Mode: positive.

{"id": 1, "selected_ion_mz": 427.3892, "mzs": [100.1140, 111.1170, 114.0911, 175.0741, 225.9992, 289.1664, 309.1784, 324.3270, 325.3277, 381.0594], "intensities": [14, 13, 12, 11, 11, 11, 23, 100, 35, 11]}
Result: Tentative composition C25H51N2O3+. This scan alone may not settle the call. Observed at 7.1 min.

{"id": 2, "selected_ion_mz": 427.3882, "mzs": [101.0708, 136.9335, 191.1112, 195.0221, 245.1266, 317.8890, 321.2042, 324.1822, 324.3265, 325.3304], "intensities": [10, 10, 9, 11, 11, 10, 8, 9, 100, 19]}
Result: Likely formula C25H50N2O3 ([M+H]+, ion C25H51N2O3+). This scan alone may not settle the call. Observed at 7.1 min.
Ranked candidates for C25H50N2O3 [M+H]+: carboxymethyl-dimethyl-[3-(octadecanoylamino)propyl]azanium, CCCCCCCCCCCCCCCCCC(=O)NCCC[N+](C)(C)CC(=O)[O-], p=36%; CC(C)CCCCCCCCCCCCCCC(=O)NCCC[N+](C)(C)CC(=O)[O-], p=13%; none of these, p=51%
Peak assignments: 101.0708 = C4H9N2O+; 324.3265 = C21H42NO+

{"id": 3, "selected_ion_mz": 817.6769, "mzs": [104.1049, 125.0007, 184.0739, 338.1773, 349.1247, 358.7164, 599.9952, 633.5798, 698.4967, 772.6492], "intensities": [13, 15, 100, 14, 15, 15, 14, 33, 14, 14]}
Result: Tentative composition C46H94N2O7P+. Observed at 7.2 min.

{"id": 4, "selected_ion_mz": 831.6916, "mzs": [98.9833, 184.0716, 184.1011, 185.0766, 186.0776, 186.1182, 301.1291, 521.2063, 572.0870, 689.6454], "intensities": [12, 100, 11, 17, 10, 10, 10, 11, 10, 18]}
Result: Tentative composition C47H96N2O7P+. Observed at 7.5 min.
Peak assignments: 98.9833 = H4O4P+; 184.0716 = C5H15NO4P+

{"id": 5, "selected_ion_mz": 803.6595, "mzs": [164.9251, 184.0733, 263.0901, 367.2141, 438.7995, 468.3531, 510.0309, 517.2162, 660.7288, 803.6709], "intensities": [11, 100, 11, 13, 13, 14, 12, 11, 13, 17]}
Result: Tentative composition C45H92N2O7P+. This scan alone may not settle the call. Observed at 7.6 min.

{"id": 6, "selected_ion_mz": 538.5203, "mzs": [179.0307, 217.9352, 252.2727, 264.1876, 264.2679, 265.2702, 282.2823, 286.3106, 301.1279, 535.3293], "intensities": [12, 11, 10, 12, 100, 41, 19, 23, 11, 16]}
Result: Likely the lipid Cer 34:1;O2 (C34H67NO3, [M+H]+). Observed at 8.1 min.

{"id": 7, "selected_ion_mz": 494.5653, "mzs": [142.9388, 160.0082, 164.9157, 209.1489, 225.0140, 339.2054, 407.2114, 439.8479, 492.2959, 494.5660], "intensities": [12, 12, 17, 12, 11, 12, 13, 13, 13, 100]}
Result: Tentative composition C34H72N+. This scan alone may not settle the call. Much of the strong signal is not assigned to this ion. Observed at 8.2 min.

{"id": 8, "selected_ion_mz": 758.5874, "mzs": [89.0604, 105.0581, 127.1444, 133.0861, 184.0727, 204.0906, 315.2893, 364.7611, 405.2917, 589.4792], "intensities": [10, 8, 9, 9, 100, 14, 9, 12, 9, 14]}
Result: By mass alone: 89.0604 C4H9O2+. No formula scored well. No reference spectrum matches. Observed at 9.2 min.

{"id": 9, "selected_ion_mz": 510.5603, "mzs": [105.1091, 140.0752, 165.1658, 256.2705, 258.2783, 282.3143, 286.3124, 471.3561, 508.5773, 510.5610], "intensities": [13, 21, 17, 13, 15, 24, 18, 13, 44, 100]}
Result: Tentative composition C34H72NO+. This scan alone may not settle the call. Much of the strong signal is not assigned to this ion. Observed at 9.3 min.

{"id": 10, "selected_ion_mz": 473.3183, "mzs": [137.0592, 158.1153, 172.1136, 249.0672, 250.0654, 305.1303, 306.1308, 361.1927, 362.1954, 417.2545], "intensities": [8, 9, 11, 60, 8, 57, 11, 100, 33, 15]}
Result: Likely formula C29H45O3P ([M+H]+, ion C29H46O3P+). Likely class: Benzene and substituted derivatives. Observed at 10.0 min.
Ranked candidates for C29H45O3P [M+H]+: CC(C)(C)c1ccc(OP(C)(=O)Oc2ccc(C(C)(C)C)cc2C(C)(C)C)c(C(C)(C)C)c1, p=25%; bis(2,4-ditert-butylphenyl) methyl phosphite, COP(Oc1ccc(C(C)(C)C)cc1C(C)(C)C)Oc1ccc(C(C)(C)C)cc1C(C)(C)C, p=14%; Cc1cc(C(C)(C)C)c(OP(O)Oc2ccc(C(C)(C)C)cc2C(C)(C)C)c(C(C)(C)C)c1, p=11%; none of these, p=50%
Peak assignments: 249.0672 = C13H14O3P+; 305.1303 = C17H22O3P+; 361.1927 = C21H30O3P+; 417.2545 = C25H38O3P+ loss of C4H8

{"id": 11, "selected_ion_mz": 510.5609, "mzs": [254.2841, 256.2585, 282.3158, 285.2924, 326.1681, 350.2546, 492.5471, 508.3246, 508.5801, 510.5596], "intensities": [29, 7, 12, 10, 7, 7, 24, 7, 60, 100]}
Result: Tentative composition C34H72NO+. Observed at 10.9 min.

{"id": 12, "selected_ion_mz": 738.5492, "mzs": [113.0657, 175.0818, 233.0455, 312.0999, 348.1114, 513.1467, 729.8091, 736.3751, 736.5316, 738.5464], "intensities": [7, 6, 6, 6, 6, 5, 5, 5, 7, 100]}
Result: Tentative composition C40H77NNaO9+. Another ion of the same compound would help confirm this. Observed at 10.9 min.

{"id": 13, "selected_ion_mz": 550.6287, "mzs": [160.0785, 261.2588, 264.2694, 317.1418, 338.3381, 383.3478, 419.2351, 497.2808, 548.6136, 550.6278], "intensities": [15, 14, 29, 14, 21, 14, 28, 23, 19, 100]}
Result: Tentative composition C38H80N+. Much of the strong signal is not assigned to this ion. Observed at 10.9 min.

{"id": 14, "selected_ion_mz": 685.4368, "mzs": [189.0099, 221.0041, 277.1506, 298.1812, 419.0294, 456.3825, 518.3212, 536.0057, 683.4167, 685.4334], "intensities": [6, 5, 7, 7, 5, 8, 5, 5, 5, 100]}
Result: Tentative composition C42H63NaO4P+. Another ion of the same compound would help confirm this. Observed at 11.4 min.

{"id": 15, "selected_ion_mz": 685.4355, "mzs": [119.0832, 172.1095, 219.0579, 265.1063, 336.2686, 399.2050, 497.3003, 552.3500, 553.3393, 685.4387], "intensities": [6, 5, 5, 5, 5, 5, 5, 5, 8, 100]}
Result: Tentative composition C42H63NaO4P+. Another ion of the same compound would help confirm this. Observed at 11.4 min.

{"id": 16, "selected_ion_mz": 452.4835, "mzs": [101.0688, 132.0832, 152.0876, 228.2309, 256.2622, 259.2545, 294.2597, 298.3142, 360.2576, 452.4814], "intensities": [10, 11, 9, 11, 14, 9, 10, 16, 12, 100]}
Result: Tentative composition C30H62NO+. This scan alone may not settle the call. Observed at 12.0 min.

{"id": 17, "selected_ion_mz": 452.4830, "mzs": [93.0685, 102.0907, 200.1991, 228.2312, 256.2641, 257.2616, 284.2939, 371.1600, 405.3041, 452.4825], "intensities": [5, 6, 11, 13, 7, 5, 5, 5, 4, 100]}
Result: Tentative composition C30H62NO+. Observed at 12.1 min.

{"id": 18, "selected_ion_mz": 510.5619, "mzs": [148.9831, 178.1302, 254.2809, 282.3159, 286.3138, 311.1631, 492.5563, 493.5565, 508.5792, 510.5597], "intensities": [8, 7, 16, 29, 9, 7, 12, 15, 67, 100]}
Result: Tentative composition C34H72NO+. Observed at 12.4 min.

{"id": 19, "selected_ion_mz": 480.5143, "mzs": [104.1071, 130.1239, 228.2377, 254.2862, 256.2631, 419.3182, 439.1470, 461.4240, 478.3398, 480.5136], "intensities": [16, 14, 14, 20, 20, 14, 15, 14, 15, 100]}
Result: Tentative composition C32H66NO+. Much of the strong signal is not assigned to this ion. Observed at 12.8 min.

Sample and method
MS platform: maXis
Run type: medium control
Dataset: Bicarbonate and Pseudomonas 3D
MassIVE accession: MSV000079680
